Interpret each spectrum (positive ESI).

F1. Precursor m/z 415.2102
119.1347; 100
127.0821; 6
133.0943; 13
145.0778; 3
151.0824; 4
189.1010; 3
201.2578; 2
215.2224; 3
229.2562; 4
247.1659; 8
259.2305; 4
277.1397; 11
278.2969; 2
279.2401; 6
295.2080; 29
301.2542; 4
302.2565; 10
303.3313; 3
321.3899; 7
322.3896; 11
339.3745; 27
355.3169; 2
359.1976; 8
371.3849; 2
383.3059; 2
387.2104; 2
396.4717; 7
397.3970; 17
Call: Tentative composition C24H31O6+. This scan alone may not settle the call. Much of the strong signal is not assigned to this ion. RT = 695 s

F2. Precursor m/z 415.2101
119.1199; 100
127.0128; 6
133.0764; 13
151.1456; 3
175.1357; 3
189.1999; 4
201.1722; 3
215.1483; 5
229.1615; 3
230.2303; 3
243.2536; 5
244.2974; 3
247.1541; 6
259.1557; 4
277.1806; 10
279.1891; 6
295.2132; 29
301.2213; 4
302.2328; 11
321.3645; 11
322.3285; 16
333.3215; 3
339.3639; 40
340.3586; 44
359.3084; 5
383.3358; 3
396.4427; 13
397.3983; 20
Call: Tentative composition C24H31O6+. This scan alone may not settle the call. Much of the strong signal is not assigned to this ion. RT = 696 s

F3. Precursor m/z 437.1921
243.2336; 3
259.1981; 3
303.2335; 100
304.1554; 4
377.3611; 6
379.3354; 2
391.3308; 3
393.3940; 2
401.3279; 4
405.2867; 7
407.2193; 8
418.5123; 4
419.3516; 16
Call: Tentative composition C24H30NaO6+. This ion alone may not settle the call. Much of the strong signal is not assigned to this ion. RT = 696 s

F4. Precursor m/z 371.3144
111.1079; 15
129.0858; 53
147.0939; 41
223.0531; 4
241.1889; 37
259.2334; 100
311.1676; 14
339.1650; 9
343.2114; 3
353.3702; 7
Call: Tentative composition C22H43O4+. This scan alone may not settle the call. Much of the strong signal is not assigned to this ion. RT = 696 s

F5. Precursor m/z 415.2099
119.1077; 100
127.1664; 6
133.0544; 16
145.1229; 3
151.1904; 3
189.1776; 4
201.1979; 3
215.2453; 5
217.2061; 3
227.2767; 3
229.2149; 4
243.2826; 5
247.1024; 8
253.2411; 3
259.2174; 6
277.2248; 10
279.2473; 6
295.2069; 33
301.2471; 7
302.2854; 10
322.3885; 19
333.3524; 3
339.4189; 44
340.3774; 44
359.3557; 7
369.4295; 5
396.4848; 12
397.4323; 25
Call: Tentative composition C24H31O6+. This scan alone may not settle the call. Much of the strong signal is not assigned to this ion. RT = 698 s

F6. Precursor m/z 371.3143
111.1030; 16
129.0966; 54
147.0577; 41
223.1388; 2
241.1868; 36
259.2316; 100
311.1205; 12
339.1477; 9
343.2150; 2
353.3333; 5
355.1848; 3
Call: Tentative composition C22H43O4+. This scan alone may not settle the call. Much of the strong signal is not assigned to this ion. RT = 698 s

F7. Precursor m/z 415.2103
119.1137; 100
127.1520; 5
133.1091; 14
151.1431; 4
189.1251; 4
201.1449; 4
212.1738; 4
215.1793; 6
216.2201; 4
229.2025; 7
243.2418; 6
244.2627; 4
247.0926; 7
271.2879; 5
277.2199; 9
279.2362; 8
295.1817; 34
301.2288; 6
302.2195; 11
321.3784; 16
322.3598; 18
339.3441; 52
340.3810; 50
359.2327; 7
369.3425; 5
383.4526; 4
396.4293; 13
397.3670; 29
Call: Tentative composition C24H31O6+. This scan alone may not settle the call. Much of the strong signal is not assigned to this ion. RT = 699 s

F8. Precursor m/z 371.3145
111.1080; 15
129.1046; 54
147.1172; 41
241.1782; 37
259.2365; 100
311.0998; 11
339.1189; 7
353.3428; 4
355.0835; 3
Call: Tentative composition C22H43O4+. This scan alone may not settle the call. Much of the strong signal is not assigned to this ion. RT = 699 s

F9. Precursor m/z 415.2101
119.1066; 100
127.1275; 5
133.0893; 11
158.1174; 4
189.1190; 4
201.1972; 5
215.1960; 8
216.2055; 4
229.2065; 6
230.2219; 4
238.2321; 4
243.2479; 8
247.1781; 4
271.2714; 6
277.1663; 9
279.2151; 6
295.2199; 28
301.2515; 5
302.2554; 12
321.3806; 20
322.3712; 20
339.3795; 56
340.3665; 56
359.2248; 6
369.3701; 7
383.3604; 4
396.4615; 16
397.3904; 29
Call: Tentative composition C24H31O6+. This scan alone may not settle the call. Much of the strong signal is not assigned to this ion. RT = 700 s

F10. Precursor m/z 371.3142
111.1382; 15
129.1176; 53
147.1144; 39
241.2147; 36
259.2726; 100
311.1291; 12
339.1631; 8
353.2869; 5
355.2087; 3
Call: Tentative composition C22H43O4+. This scan alone may not settle the call. Much of the strong signal is not assigned to this ion. RT = 700 s

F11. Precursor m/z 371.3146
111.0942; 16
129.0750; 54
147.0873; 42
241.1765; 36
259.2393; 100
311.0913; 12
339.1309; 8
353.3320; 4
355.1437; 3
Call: Tentative composition C22H43O4+. This scan alone may not settle the call. Much of the strong signal is not assigned to this ion. RT = 701 s

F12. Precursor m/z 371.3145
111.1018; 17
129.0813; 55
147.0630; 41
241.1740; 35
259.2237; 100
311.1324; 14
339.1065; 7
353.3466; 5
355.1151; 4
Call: Tentative composition C22H43O4+. This scan alone may not settle the call. Much of the strong signal is not assigned to this ion. RT = 702 s

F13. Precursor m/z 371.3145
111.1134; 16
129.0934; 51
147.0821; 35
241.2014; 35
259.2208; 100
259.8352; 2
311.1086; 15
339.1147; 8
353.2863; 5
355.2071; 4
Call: Tentative composition C22H43O4+. This scan alone may not settle the call. Much of the strong signal is not assigned to this ion. RT = 703 s

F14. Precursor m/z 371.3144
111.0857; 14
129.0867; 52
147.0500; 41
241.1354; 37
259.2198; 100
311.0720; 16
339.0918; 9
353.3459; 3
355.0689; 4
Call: Tentative composition C22H43O4+. This scan alone may not settle the call. Much of the strong signal is not assigned to this ion. RT = 704 s

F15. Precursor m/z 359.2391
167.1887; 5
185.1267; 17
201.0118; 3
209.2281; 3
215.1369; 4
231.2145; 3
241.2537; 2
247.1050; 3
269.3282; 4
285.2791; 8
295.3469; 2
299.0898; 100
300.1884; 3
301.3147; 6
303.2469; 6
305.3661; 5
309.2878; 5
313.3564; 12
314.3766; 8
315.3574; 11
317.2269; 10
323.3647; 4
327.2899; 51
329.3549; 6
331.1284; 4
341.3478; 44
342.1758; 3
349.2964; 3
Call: Reads as siloxane background ion. This scan alone may not settle the call. RT = 705 s

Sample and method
Organism: Homo sapiens
Mass spectrometer: LTQ Orbitrap Velos (Thermo Scientific)
Run details: material: maternal plasma
Study: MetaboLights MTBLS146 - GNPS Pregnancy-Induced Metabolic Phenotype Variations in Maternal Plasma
